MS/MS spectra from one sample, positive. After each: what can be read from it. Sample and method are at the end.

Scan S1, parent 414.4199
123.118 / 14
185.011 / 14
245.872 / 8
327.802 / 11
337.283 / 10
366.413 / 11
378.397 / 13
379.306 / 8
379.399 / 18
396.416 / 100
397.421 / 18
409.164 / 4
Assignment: Precursor loses 2 H2O to 378.397, CH4S to 366.413. Low-mass fragments fit 123.118 C9H15+. Retention 9.3 min.

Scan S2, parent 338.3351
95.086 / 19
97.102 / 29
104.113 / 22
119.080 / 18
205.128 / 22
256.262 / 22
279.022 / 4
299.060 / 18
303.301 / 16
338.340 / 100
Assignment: Low-mass fragments fit 97.102 C7H13+, 95.086 C7H11+. Retention 9.0 min.

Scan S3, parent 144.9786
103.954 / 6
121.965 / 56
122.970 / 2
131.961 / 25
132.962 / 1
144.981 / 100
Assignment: Reads as inorganic or metal-containing ion. Retention 9.9 min.

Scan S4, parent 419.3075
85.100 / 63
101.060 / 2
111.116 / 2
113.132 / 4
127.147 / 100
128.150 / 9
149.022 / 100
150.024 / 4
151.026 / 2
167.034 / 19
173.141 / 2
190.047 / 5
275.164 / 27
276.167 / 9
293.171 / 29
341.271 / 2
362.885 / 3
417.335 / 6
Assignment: Low-mass fragments fit 127.147 C9H19+, 85.100 C6H13+. Retention 8.7 min.

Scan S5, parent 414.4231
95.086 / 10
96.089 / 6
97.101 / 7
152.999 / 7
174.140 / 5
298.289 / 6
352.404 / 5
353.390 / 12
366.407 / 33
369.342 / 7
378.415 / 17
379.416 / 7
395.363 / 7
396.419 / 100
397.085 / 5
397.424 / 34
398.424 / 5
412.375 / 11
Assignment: Low-mass fragments fit 97.101 C7H13+, 95.086 C7H11+. Retention 8.7 min.

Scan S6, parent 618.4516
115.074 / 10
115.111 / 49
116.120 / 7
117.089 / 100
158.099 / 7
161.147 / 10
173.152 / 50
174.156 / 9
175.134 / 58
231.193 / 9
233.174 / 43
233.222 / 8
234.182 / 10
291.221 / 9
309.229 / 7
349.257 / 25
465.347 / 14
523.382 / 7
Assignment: Low-mass fragments fit 116.120 C5H14N3+. Retention 9.1 min.

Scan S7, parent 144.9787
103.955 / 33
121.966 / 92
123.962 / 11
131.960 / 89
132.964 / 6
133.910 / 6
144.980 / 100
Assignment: Reads as inorganic or metal-containing ion. Retention 9.0 min.

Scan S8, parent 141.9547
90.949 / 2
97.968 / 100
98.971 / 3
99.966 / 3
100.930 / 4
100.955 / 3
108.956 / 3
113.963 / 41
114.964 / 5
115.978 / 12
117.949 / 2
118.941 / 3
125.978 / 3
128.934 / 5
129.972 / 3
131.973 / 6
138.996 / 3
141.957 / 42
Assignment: Reads as inorganic or metal-containing ion. Retention 10.0 min.

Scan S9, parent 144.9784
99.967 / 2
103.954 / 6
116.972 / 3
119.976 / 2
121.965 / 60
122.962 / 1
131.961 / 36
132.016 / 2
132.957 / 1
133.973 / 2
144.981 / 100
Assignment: Reads as inorganic or metal-containing ion. Retention 9.9 min.

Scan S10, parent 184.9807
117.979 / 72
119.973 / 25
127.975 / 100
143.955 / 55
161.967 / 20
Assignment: Reads as inorganic or metal-containing ion. This scan alone may not settle the call. Retention 9.9 min.

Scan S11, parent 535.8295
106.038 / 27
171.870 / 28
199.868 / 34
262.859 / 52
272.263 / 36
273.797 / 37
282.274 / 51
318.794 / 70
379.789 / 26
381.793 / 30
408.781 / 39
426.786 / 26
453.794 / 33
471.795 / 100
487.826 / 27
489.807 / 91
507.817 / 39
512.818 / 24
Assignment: Precursor loses CH4S to 487.826. Retention 9.8 min.

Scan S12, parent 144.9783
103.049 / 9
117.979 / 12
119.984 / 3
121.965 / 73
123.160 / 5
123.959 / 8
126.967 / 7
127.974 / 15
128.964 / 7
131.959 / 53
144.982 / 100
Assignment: Reads as inorganic or metal-containing ion. Retention 9.6 min.

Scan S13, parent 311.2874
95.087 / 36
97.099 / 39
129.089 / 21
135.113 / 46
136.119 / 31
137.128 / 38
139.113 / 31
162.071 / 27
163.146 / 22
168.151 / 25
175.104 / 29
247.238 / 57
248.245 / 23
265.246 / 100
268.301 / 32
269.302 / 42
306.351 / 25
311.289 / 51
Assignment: Precursor loses C2H6O to 265.246. Low-mass fragments fit 97.099 C7H13+, 95.087 C7H11+. Retention 8.9 min.

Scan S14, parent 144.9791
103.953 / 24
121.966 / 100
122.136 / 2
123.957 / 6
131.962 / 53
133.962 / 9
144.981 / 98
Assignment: Reads as inorganic or metal-containing ion. Retention 9.0 min.

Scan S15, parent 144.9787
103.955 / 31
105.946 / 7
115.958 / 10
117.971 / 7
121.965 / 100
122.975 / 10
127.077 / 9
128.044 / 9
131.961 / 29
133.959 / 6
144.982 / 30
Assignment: Reads as inorganic or metal-containing ion. Retention 9.6 min.

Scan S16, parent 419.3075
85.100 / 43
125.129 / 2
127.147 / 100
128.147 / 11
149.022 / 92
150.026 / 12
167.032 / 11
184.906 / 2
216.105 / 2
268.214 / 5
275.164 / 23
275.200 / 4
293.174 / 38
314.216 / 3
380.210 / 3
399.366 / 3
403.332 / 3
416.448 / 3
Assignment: Low-mass fragments fit 127.147 C9H19+, 85.100 C6H13+. Retention 8.7 min.

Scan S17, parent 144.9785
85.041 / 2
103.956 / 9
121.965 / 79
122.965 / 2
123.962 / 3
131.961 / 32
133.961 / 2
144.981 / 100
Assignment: Reads as inorganic or metal-containing ion. Retention 9.9 min.

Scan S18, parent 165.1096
107.058 / 6 <C4H8N2Na+ (loss of C2H6N2)>
118.961 / 2
122.935 / 5
123.087 / 1
124.085 / 22
125.080 / 15
137.106 / 5
148.084 / 3 <C6H11N3Na+ (loss of NH3)>
165.112 / 100 <C6H14N4Na+ precursor>
Assignment: Tentative composition C6H14N4Na+. This scan alone may not settle the call. Retention 9.9 min.

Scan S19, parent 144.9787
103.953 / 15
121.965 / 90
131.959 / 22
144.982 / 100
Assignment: Reads as inorganic or metal-containing ion. Retention 9.0 min.

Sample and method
Organism or sample type: Homo sapiens
MS platform: maXis
Preparation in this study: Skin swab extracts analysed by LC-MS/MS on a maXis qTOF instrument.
Material: skin swab extract
Data set: skin swabs
Accession: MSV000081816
